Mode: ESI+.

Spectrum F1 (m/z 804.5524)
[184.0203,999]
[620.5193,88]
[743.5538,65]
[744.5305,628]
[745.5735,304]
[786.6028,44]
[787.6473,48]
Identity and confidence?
Ion formula probably C46H79NO8P+. A better scan would help confirm this. Elutes at 1009 s.

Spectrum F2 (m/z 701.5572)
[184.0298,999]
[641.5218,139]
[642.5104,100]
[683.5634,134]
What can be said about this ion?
Likely the lipid SM 34:2;O2 (C39H77N2O6P, [M+H]+). A better scan would help confirm this. Confidence 0.82. Elutes at 1012 s.

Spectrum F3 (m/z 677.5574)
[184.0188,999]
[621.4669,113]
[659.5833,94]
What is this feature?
Candidate ion formulas, none certain: C37H78N2O6P+ (55% of fragment height). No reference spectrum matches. Elutes at 1022 s.

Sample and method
Organism or sample type: Homo sapiens
Mass spectrometer: LTQ Velos ETD
Material: blood plasma
Clinical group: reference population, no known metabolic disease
Method: LC-MS/MS lipidomics positive mode
Project: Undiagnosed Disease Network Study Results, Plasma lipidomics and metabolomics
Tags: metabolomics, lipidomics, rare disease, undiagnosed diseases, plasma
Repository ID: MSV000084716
